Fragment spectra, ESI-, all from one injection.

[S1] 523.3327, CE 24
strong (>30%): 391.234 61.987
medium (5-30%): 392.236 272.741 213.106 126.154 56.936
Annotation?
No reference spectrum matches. Ranked ion formulas (unconfirmed): C27H47N4O4S- 0.14. Observed at 11.8 min.

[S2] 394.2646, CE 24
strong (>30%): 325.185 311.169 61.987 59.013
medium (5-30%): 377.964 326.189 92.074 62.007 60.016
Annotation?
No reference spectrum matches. Ranked ion formulas (unconfirmed): C19H40NO5S- 0.18. Observed at 11.8 min.

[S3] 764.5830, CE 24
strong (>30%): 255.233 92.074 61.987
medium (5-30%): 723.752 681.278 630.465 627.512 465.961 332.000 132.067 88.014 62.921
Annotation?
Best ion formula, uncertain: C41H83NO9P-. A better scan would help confirm this. Observed at 11.9 min.

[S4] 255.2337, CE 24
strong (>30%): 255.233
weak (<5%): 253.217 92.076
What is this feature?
Best ion formula, uncertain: C16H31O2-. Possibly formed in the source. Observed at 11.9 min.

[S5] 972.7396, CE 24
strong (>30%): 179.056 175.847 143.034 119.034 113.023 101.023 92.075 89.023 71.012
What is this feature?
Best ion formula, uncertain: C54H102NO13-. This ion alone may not settle the call. Observed at 11.9 min.

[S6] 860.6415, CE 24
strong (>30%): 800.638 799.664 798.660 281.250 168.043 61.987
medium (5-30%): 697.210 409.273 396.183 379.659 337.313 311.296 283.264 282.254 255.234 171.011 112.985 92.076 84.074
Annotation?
Composition C47H91NO10P-; not identified further. Observed at 12.0 min.

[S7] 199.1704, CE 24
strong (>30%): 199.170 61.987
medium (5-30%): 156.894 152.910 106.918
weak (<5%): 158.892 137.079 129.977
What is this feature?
Reads as inorganic or metal-containing ion. The spectrum may be mixed. Observed at 12.0 min.

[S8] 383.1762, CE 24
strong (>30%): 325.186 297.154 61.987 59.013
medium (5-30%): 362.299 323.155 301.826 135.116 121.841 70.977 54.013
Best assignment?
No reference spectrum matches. Ranked ion formulas (unconfirmed): C17H27N4O4S- 0.10. Precursor loses C2H4O2 to 323.155. Observed at 12.0 min.

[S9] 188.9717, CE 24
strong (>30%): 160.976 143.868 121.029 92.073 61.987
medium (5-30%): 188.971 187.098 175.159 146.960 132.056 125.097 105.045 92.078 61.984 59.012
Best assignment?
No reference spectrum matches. Formula: undetermined. Precursor loses CO to 160.976, C2H2O to 146.960. Observed at 12.0 min.

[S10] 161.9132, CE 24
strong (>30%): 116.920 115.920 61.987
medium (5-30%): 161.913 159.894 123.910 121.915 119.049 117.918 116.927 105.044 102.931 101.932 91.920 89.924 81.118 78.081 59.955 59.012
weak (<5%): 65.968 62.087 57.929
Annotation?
Reads as inorganic or metal-containing ion. The spectrum may be mixed. Observed at 12.0 min.

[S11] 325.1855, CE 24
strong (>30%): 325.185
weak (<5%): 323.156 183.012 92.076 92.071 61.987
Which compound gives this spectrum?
Best ion formula, uncertain: C18H29O3S-. Observed at 12.0 min.

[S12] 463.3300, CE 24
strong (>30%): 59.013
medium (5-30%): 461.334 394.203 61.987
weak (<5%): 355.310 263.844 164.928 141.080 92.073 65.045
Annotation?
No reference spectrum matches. Ranked ion formulas (unconfirmed): C25H43N4O4- 0.14. Observed at 12.0 min.

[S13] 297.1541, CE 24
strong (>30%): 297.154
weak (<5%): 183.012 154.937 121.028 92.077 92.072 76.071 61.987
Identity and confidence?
Composition C16H25O3S-; not identified further. Observed at 12.1 min.

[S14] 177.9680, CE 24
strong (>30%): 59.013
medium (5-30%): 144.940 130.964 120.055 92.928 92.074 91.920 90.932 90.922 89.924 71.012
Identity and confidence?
Reads as inorganic or metal-containing ion. Observed at 12.1 min.

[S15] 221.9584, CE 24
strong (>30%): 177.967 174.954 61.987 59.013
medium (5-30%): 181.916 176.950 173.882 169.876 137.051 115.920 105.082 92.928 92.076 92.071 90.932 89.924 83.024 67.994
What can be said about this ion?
Reads as inorganic or metal-containing ion. Observed at 12.1 min.

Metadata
Source: Homo sapiens
Acquired on: Thermo Q Exactive Orbitrap
Strain: K562
Material: cultured cells
Genotype: IFITM3 overexpression
Sample: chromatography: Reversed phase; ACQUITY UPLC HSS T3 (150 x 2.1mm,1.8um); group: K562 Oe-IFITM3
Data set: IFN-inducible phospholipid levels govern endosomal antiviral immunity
